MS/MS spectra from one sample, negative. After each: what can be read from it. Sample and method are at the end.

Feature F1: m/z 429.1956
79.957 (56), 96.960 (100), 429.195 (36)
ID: Likely formula C21H34O7S ([M-H]-, ion C21H33O7S-).
Peak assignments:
- 96.960 HO4S-
- 429.195 C21H33O7S- (precursor)
Possible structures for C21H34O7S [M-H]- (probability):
- ptilosteroid C, C=CC1CC(O)C2C3CCC4C(O)C(O)C(OS(=O)(=O)O)CC4(C)C3CCC12C, p=16%
- Ptilosteroid B, C=CC1C(O)CC2C3CCC4C(O)C(O)C(OS(=O)(=O)O)CC4(C)C3CCC12C, p=15%
- other, p=69%

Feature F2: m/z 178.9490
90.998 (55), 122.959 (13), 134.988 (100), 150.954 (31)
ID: Reads as inorganic or metal-containing ion.

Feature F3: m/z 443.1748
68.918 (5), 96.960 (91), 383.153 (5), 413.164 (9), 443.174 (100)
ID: Tentative composition C21H31O8S-.
Peak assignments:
- 96.960 HO4S-
- 383.153 C19H27O6S- (C2H4O2 lost)
- 413.164 C20H29O7S- (CH2O lost)
- 443.174 C21H31O8S- (precursor)

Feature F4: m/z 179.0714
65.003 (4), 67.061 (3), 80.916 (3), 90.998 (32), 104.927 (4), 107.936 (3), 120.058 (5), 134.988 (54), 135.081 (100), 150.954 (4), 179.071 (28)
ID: Losses from the precursor: CO2 to 135.081.

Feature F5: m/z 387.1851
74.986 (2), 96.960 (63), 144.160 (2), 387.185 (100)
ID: Likely formula C19H32O6S ([M-H]-, ion C19H31O6S-).
Peak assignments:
- 96.960 HO4S-
- 387.185 C19H31O6S- (precursor)
Possible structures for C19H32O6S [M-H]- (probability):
- COC(=O)C1(C)CCC2C(CCC3CC(OS(=O)(=O)O)CCC32C)C1C, p=34%
- other, p=66%

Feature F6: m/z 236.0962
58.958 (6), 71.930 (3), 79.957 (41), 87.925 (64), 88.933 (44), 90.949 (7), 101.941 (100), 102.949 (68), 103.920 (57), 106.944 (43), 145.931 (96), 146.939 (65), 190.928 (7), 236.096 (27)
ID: Tentative composition C9H18NO4S-. Much of the strong signal is not assigned to this ion.

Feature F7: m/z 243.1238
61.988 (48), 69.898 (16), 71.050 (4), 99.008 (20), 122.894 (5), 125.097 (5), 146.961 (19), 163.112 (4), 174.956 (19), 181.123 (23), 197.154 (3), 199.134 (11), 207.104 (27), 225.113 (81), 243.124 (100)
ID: Losses from the precursor: H2O to 225.113, 2 H2O to 207.104, CO2 to 199.134.

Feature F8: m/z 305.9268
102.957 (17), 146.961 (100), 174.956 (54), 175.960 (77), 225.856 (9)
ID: Reads as inorganic or metal-containing ion.

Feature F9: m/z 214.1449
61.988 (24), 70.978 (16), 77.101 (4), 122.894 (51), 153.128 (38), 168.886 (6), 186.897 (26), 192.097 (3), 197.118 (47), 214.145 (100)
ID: Tentative composition C11H20NO3-.
Peak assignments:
- 153.128 C10H17O- (CH3NO2 lost)
- 197.118 C11H17O3- (NH3 lost)
- 214.145 C11H20NO3- (precursor)

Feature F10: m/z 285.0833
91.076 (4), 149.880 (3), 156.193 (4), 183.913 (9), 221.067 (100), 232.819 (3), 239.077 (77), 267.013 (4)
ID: Losses from the precursor: CH2O2 to 239.077, CH2O2 + H2O to 221.067. Tentative formulas, best first: C10H21O5S2- 0.12.

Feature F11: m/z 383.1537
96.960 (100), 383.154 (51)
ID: Tentative composition C19H27O6S-.
Peak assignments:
- 96.960 HO4S-
- 383.154 C19H27O6S- (precursor)
Possible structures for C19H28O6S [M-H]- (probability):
- 3beta-sulfooxy-16alpha-hydroxy-androst-5-en-17-one, CC12CCC3C(CC=C4CC(OS(=O)(=O)O)CCC43C)C1CC(O)C2=O, p=42%
- other, p=58%

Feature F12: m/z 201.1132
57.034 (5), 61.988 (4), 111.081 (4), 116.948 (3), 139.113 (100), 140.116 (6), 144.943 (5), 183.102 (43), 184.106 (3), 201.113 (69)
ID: Likely Sebacic acid, O=C(O)CCCCCCCCC(=O)O (C10H18O4, [M-H]-).
Peak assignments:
- 57.034 C3H5O-
- 139.113 C9H15O- (CH2O3 lost)
- 183.102 C10H15O3- (H2O lost)
- 201.113 C10H17O4- (precursor)
Possible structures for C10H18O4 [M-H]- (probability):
- Sebacic acid, O=C(O)CCCCCCCCC(=O)O, p=81%
- other, p=19%

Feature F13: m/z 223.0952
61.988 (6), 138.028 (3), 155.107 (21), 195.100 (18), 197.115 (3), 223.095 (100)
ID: Losses from the precursor: CO to 195.100.

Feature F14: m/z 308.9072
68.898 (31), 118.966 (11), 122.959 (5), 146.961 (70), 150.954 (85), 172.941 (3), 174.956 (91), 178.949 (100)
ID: Reads as inorganic or metal-containing ion.

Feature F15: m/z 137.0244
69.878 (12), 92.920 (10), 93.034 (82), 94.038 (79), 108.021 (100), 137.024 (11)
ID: Losses from the precursor: CO2 to 93.034.

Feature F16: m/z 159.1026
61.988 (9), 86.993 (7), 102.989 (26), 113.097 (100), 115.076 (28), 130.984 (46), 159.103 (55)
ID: Tentative composition C8H15O3-.
Peak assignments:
- 113.097 C7H13O- (CH2O2 lost)
- 115.076 C6H11O2- (C2H4O lost)
- 159.103 C8H15O3- (precursor)

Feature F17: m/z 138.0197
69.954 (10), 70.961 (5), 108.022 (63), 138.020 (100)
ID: Likely formula C6H5NO3 ([M-H]-, ion C6H4NO3-).

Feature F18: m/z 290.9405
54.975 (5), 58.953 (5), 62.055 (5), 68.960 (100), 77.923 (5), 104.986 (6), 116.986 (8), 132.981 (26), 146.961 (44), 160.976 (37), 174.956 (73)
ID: Reads as inorganic or metal-containing ion.

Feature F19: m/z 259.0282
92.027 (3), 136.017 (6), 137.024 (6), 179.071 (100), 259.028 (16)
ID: Likely propyl 4-hydroxybenzoate sulfate, CCCOC(=O)c1ccc(OS(=O)(=O)O)cc1 (C10H12O6S, [M-H]-).
Peak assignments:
- 137.024 C7H5O3-
- 179.071 C10H11O3- (piece *Oc1ccc(C(=O)OCCC)cc1)
- 259.028 C10H11O6S- (precursor)
Possible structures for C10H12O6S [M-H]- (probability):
- propyl 4-hydroxybenzoate sulfate, CCCOC(=O)c1ccc(OS(=O)(=O)O)cc1, p=76%
- other, p=24%

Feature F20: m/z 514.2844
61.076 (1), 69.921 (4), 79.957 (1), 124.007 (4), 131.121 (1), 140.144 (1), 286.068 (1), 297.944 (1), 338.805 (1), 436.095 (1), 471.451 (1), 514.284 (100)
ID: Tentative composition C26H44NO7S-.

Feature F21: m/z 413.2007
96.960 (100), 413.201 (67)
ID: Likely formula C21H34O6S ([M-H]-, ion C21H33O6S-). Likely class: Steroids and steroid derivatives.
Peak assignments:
- 96.960 HO4S-
- 413.201 C21H33O6S- (precursor)
Possible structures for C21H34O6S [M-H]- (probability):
- CC(O)C1(O)CCC2C3CC=C4CC(OS(=O)(=O)O)CCC4(C)C3CCC21C, p=14%
- N-Palmitoyl Arginine, CC12CCC3C(CCC4CCCCC43C)C1CCC2=CC(O)(O)OS(=O)(=O)O, p=11%
- other, p=75%

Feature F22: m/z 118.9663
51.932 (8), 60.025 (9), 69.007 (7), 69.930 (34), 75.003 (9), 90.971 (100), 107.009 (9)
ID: Reads as inorganic or metal-containing ion.
